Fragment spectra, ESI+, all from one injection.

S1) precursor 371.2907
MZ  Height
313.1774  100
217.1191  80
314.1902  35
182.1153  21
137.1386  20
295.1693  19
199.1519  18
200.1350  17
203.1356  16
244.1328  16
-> Ion formula C20H39N2O4+; adduct and structure open. This scan alone may not settle the call. Some main peaks are unassigned, so the spectrum may be mixed. RT 8.8 min.

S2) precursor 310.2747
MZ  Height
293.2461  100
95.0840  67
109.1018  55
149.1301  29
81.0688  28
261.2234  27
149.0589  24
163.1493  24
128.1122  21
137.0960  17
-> Ion formula C19H36NO2+; adduct and structure open. RT 10.6 min.

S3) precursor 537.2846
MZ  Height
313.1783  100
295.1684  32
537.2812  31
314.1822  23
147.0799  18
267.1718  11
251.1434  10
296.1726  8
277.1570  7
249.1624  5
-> Ion C32H41O7+, likely [M+H]+ of C32H40O7; structure open. RT 7.3 min.
Peak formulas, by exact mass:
- m/z 147.0799 C10H11O+
- m/z 249.1624 C19H21+
- m/z 251.1434 C18H19O+
- m/z 267.1718 C19H23O+
- m/z 277.1570 C20H21O+
- m/z 295.1684 C20H23O2+
- m/z 313.1783 C20H25O3+
- m/z 537.2812 C32H41O7+ (precursor)

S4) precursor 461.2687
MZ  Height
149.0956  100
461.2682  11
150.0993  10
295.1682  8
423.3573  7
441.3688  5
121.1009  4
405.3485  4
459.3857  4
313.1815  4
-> Tentative composition C30H37O4+. Another ion of the same compound would help confirm this. RT 8.1 min.
Peak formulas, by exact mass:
- m/z 121.1009 C9H13+
- m/z 149.0956 C10H13O+
- m/z 295.1682 C20H23O2+ (loss of C10H14O2)
- m/z 461.2682 C30H37O4+ (precursor)

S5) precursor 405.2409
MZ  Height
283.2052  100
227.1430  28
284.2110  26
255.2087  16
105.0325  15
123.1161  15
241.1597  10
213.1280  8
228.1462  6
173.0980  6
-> Tentative composition C27H33O3+. RT 7.2 min.
Peak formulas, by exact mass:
- m/z 105.0325 C7H5O+
- m/z 123.1161 C9H15+
- m/z 213.1280 C15H17O+ (loss of C12H16O2)
- m/z 227.1430 C16H19O+ (loss of C11H14O2)
- m/z 241.1597 C17H21O+ (loss of C10H12O2)
- m/z 255.2087 C19H27+ (loss of C8H6O3)
- m/z 283.2052 C20H27O+ (loss of C7H6O2)

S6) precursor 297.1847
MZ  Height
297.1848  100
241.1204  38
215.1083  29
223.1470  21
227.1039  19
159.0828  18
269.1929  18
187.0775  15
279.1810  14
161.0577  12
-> Tentative composition C20H25O2+. RT 9.9 min.

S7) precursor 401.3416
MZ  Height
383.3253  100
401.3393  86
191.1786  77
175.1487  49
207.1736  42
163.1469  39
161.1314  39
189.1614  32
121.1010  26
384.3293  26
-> Ion C27H45O2+, likely [M+H]+ of C27H44O2; structure open. RT 9.2 min.
Possible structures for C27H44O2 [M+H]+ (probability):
- 0.10 CC1(C)C(O)CCC2(C)C1CCC1(C)C2CCC2C1(C)CCC1(C)CCC3OC321
- 0.09 CC12CCC(=O)C1C1CCC3C4(C)CCC(O)C(C)(C)C4CCC3(C)C1(C)CC2
- 0.81 something else
Peak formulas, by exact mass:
- m/z 121.1010 C9H13+
- m/z 161.1314 C12H17+
- m/z 163.1469 C12H19+
- m/z 175.1487 C13H19+
- m/z 189.1614 C14H21+
- m/z 191.1786 C14H23+
- m/z 207.1736 C14H23O+ (loss of C13H22O)
- m/z 401.3393 C27H45O2+ (precursor)

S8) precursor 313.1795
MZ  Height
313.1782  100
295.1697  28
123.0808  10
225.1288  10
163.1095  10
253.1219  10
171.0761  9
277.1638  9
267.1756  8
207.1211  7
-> Ion C20H25O3+, likely [M+H]+ of C20H24O3; structure open. RT 10.6 min.
Peak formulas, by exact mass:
- m/z 123.0808 C8H11O+ (loss of C12H14O2)
- m/z 163.1095 C11H15O+ (loss of C9H10O2)
- m/z 225.1288 C16H17O+ (loss of C4H8O2)
- m/z 253.1219 C17H17O2+ (loss of C3H8O)
- m/z 267.1756 C19H23O+ (loss of CH2O2)
- m/z 295.1697 C20H23O2+ (loss of H2O)
- m/z 313.1782 C20H25O3+ (precursor)

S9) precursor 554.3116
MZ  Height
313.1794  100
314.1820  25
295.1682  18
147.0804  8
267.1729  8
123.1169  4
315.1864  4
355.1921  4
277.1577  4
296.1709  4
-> Ion C32H44NO7+, likely [M+NH4]+ of C32H40O7; structure open. RT 7.2 min.
Peak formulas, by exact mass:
- m/z 123.1169 C9H15+
- m/z 147.0804 C10H11O+
- m/z 267.1729 C19H23O+
- m/z 295.1682 C20H23O2+
- m/z 313.1794 C20H25O3+

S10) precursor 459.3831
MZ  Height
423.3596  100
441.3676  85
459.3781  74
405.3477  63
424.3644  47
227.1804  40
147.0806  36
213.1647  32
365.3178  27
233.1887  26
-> Ion C30H51O3+, likely [M+H]+ of C30H50O3; structure open. RT 7.9 min.
Peak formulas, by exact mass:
- m/z 147.0806 C10H11O+
- m/z 213.1647 C16H21+
- m/z 227.1804 C17H23+
- m/z 233.1887 C16H25O+
- m/z 365.3178 C27H41+ (loss of C3H10O3)
- m/z 405.3477 C30H45+ (loss of 3 H2O)
- m/z 423.3596 C30H47O+ (loss of 2 H2O)
- m/z 441.3676 C30H49O2+ (loss of H2O)
- m/z 459.3781 C30H51O3+ (precursor)

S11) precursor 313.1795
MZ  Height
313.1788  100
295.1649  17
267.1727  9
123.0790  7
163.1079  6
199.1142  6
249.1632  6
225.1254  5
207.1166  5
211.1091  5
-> Ion formula C20H25O3+; adduct and structure open. This scan alone may not settle the call. RT 7.2 min.
Peak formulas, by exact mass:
- m/z 123.0790 C8H11O+ (loss of C12H14O2)
- m/z 207.1166 C16H15+ (loss of C4H10O3)
- m/z 211.1091 C15H15O+ (loss of C5H10O2)
- m/z 225.1254 C16H17O+ (loss of C4H8O2)
- m/z 249.1632 C19H21+ (loss of CH2O2 + H2O)
- m/z 267.1727 C19H23O+ (loss of CH2O2)
- m/z 313.1788 C20H25O3+ (precursor)

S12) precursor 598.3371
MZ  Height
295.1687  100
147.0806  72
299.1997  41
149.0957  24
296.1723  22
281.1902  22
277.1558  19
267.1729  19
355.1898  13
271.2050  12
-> Ion C34H48NO8+, likely [M+NH4]+ of C34H44O8; structure open. This scan alone may not settle the call. RT 8.6 min.
Peak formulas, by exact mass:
- m/z 147.0806 C10H11O+
- m/z 149.0957 C10H13O+
- m/z 267.1729 C19H23O+
- m/z 271.2050 C19H27O+
- m/z 277.1558 C20H21O+
- m/z 281.1902 C20H25O+
- m/z 295.1687 C20H23O2+
- m/z 299.1997 C20H27O2+
- m/z 355.1898 C22H27O4+

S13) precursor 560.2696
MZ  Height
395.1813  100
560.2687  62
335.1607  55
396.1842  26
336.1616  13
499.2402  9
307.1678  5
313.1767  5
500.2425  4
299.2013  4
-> Formula candidates: C30H42NO7S+ (score 0.09, explains 100%). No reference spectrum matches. RT 7.4 min.

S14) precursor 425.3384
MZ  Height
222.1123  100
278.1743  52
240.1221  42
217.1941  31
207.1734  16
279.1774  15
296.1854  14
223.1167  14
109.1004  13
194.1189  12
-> Tentative composition C29H45O2+. This scan alone may not settle the call. Some main peaks are unassigned, so the spectrum may be mixed. RT 9.8 min.

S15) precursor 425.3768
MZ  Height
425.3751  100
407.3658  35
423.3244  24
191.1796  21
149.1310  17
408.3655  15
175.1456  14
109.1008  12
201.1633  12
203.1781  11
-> Ion formula C30H49O+; adduct and structure open. RT 10.3 min.

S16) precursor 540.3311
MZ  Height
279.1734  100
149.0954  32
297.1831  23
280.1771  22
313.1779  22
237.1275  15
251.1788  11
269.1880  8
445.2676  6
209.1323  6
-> Ion C32H46NO6+, likely [M+NH4]+ of C32H42O6; structure open. Class: Prenol lipids. This scan alone may not settle the call. RT 8.8 min.
Peak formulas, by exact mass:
- m/z 149.0954 C10H13O+
- m/z 209.1323 C16H17+
- m/z 237.1275 C17H17O+
- m/z 251.1788 C19H23+
- m/z 269.1880 C19H25O+
- m/z 279.1734 C20H23O+
- m/z 297.1831 C20H25O2+
- m/z 313.1779 C20H25O3+
- m/z 445.2676 C30H37O3+ (loss of C2H9NO3)

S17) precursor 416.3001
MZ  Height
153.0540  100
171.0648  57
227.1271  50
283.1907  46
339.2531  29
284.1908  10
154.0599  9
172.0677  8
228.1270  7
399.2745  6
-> Ion C22H42NO6+, likely [M+NH4]+ of C22H38O6; structure open. RT 8.5 min.
Peak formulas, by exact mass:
- m/z 153.0540 C8H9O3+
- m/z 171.0648 C8H11O4+
- m/z 227.1271 C12H19O4+ (loss of C10H23NO2)
- m/z 283.1907 C16H27O4+ (loss of C6H15NO2)
- m/z 339.2531 C20H35O4+ (loss of C2H7NO2)
- m/z 399.2745 C22H39O6+ (loss of NH3)

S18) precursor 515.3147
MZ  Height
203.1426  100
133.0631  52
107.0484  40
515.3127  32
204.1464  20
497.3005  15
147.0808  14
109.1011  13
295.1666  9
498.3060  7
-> Tentative composition C34H43O4+. Another ion of the same compound would help confirm this. RT 8.2 min.
Peak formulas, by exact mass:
- m/z 107.0484 C7H7O+
- m/z 109.1011 C8H13+
- m/z 133.0631 C9H9O+
- m/z 147.0808 C10H11O+
- m/z 203.1426 C14H19O+
- m/z 295.1666 C20H23O2+
- m/z 497.3005 C34H41O3+ (loss of H2O)
- m/z 515.3127 C34H43O4+ (precursor)

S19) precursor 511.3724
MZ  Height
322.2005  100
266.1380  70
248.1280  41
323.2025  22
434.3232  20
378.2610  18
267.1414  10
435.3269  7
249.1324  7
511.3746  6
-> Tentative composition C28H51N2O6+. RT 10.0 min.
Peak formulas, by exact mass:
- m/z 248.1280 C14H18NO3+
- m/z 266.1380 C14H20NO4+
- m/z 322.2005 C18H28NO4+ (loss of C10H23NO2)
- m/z 378.2610 C22H36NO4+ (loss of C6H15NO2)
- m/z 434.3232 C26H44NO4+ (loss of C2H7NO2)
- m/z 511.3746 C28H51N2O6+ (precursor)

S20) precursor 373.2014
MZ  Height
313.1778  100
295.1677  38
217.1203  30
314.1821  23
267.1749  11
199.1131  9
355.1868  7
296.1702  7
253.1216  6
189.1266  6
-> Ion C22H29O5+, likely [M+H]+ of C22H28O5; structure open. RT 8.1 min.
Peak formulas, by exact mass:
- m/z 189.1266 C13H17O+ (loss of C9H12O4)
- m/z 199.1131 C14H15O+ (loss of C8H14O4)
- m/z 217.1203 C14H17O2+ (loss of C8H12O3)
- m/z 253.1216 C17H17O2+ (loss of C5H12O3)
- m/z 267.1749 C19H23O+ (loss of C3H6O4)
- m/z 295.1677 C20H23O2+ (loss of C2H6O3)
- m/z 313.1778 C20H25O3+ (loss of C2H4O2)
- m/z 355.1868 C22H27O4+ (loss of H2O)

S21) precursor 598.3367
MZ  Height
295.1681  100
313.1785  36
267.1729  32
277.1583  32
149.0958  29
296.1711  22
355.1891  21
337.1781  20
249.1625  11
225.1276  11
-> Tentative composition C34H48NO8+. RT 9.5 min.
Peak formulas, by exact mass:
- m/z 149.0958 C10H13O+
- m/z 225.1276 C16H17O+
- m/z 249.1625 C19H21+
- m/z 267.1729 C19H23O+
- m/z 277.1583 C20H21O+
- m/z 295.1681 C20H23O2+
- m/z 313.1785 C20H25O3+
- m/z 337.1781 C22H25O3+
- m/z 355.1891 C22H27O4+

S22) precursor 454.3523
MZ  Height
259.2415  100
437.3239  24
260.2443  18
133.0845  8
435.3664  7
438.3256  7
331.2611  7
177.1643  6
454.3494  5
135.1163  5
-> Ion C26H48NO5+, likely [M+NH4]+ of C26H44O5; structure open. Class: Prenol lipids. RT 8.3 min.
Possible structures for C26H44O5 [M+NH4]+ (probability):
- 0.10 CC(C)C1=CC2CCC3C(C)(C(=O)OCCOCCOCCO)CCCC3(C)C2CC1 (in silico)
- 0.90 something else
Peak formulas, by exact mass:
- m/z 135.1163 C10H15+
- m/z 177.1643 C13H21+
- m/z 259.2415 C19H31+ (loss of C7H17NO5)
- m/z 437.3239 C26H45O5+ (loss of NH3)
- m/z 454.3494 C26H48NO5+ (precursor)

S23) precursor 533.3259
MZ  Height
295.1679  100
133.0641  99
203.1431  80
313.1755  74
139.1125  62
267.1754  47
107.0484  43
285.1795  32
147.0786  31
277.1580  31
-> Tentative composition C34H45O5+. This scan alone may not settle the call. RT 7.9 min.
Peak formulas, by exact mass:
- m/z 107.0484 C7H7O+
- m/z 133.0641 C9H9O+
- m/z 139.1125 C9H15O+
- m/z 147.0786 C10H11O+
- m/z 203.1431 C14H19O+
- m/z 267.1754 C19H23O+
- m/z 277.1580 C20H21O+
- m/z 295.1679 C20H23O2+
- m/z 313.1755 C20H25O3+

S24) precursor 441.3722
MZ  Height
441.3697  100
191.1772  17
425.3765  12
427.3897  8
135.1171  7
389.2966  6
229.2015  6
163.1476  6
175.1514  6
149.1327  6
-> Ion formula C30H49O2+; adduct and structure open. RT 10.2 min.

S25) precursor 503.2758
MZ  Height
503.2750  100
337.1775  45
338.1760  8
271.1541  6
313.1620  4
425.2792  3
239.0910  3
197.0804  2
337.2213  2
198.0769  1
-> Tentative composition C30H40NaO5+. This scan alone may not settle the call. RT 8.5 min.
Peak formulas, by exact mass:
- m/z 197.0804 C10H13O4+
- m/z 425.2792 C29H38NaO+ (loss of CH2O4)
- m/z 503.2750 C30H40NaO5+ (precursor)

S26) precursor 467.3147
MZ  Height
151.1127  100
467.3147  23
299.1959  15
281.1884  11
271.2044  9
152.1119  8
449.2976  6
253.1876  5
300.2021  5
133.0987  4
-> Tentative composition C30H43O4+. RT 9.6 min.
Peak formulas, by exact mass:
- m/z 151.1127 C10H15O+
- m/z 271.2044 C19H27O+ (loss of C11H16O3)
- m/z 281.1884 C20H25O+ (loss of C10H18O3)
- m/z 467.3147 C30H43O4+ (precursor)

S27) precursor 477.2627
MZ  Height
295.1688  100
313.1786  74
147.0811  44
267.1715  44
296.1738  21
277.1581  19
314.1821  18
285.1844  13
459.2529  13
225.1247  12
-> Precursor loses H2O to 459.2529. Formula candidates: C23H42O8P+ (score 0.70, explains 97%). Top candidate: [M+H]+ of C23H41O8P. Under C23H42O8P+: fragments: 459.2529 C23H40O7P+, 285.1844 C12H30O5P+, 277.1581 C13H26O4P+, 267.1715 C12H28O4P+, 147.0811 C10H11O+. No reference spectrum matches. RT 7.5 min.

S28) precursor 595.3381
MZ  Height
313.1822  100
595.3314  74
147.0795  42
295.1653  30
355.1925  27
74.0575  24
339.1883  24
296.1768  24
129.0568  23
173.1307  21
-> Tentative composition C34H47N2O7+. Another ion of the same compound would help confirm this. RT 7.4 min.
Peak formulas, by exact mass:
- m/z 147.0795 C10H11O+
- m/z 173.1307 C13H17+
- m/z 339.1883 C17H27N2O5+
- m/z 595.3314 C34H47N2O7+ (precursor)

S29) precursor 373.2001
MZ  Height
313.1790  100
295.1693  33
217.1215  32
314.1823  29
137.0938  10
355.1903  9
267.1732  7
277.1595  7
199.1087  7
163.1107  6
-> Ion C22H29O5+, likely [M+H]+ of C22H28O5; structure open. RT 7.3 min.
Peak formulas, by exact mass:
- m/z 163.1107 C11H15O+
- m/z 217.1215 C14H17O2+ (loss of C8H12O3)
- m/z 267.1732 C19H23O+ (loss of C3H6O4)
- m/z 277.1595 C20H21O+ (loss of C2H8O4)
- m/z 295.1693 C20H23O2+ (loss of C2H6O3)
- m/z 313.1790 C20H25O3+ (loss of C2H4O2)
- m/z 355.1903 C22H27O4+ (loss of H2O)

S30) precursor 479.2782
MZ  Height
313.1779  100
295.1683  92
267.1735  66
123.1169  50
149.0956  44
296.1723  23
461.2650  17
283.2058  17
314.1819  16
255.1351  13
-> Tentative composition C30H39O5+. This scan alone may not settle the call. RT 8.1 min.
Peak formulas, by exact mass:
- m/z 123.1169 C9H15+
- m/z 149.0956 C10H13O+
- m/z 255.1351 C17H19O2+
- m/z 267.1735 C19H23O+
- m/z 283.2058 C20H27O+ (loss of C10H12O4)
- m/z 295.1683 C20H23O2+ (loss of C10H16O3)
- m/z 313.1779 C20H25O3+ (loss of C10H14O2)
- m/z 461.2650 C30H37O4+ (loss of H2O)

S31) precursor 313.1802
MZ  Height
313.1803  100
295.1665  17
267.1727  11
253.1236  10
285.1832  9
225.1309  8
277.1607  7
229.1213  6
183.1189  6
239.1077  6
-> Tentative composition C20H25O3+. RT 8.3 min.
Peak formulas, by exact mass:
- m/z 229.1213 C15H17O2+ (loss of C5H8O)
- m/z 239.1077 C16H15O2+ (loss of C4H10O)
- m/z 253.1236 C17H17O2+ (loss of C3H8O)
- m/z 267.1727 C19H23O+ (loss of CH2O2)
- m/z 277.1607 C20H21O+ (loss of 2 H2O)
- m/z 285.1832 C19H25O2+ (loss of CO)
- m/z 295.1665 C20H23O2+ (loss of H2O)
- m/z 313.1803 C20H25O3+ (precursor)

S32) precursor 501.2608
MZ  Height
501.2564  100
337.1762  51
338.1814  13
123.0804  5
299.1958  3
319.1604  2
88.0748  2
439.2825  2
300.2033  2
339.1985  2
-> Tentative composition C30H38NaO5+. Another ion of the same compound would help confirm this. RT 7.8 min.
Peak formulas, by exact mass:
- m/z 123.0804 C8H11O+
- m/z 299.1958 C18H28NaO2+
- m/z 501.2564 C30H38NaO5+ (precursor)

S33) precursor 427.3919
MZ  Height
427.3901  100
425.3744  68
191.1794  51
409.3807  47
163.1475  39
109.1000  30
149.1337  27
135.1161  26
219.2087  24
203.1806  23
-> Ion formula C30H51O+; adduct and structure open. Class: Prenol lipids. RT 10.2 min.
Peak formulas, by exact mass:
- m/z 109.1000 C8H13+
- m/z 135.1161 C10H15+
- m/z 149.1337 C11H17+
- m/z 163.1475 C12H19+
- m/z 191.1794 C14H23+
- m/z 203.1806 C15H23+
- m/z 219.2087 C16H27+
- m/z 409.3807 C30H49+ (loss of H2O)
- m/z 427.3901 C30H51O+ (precursor)

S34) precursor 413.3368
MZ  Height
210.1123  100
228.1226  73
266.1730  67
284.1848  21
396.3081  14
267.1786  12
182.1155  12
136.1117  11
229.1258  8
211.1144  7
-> Ion C23H45N2O4+, likely [M+NH4]+ of C23H41NO4; structure open. RT 9.3 min.
Peak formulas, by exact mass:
- m/z 136.1117 C9H14N+
- m/z 182.1155 C10H16NO2+
- m/z 210.1123 C11H16NO3+
- m/z 228.1226 C11H18NO4+ (loss of C12H27N)
- m/z 284.1848 C15H26NO4+ (loss of C8H19N)
- m/z 396.3081 C23H42NO4+ (loss of NH3)

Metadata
Source: Euphorbia weberbaueri
Acquired on: Maxis II q-TOF
Preparation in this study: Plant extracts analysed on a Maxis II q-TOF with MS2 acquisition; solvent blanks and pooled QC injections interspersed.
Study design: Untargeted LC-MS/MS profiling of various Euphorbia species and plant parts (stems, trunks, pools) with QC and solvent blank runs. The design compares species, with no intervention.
Study: Various plant parts
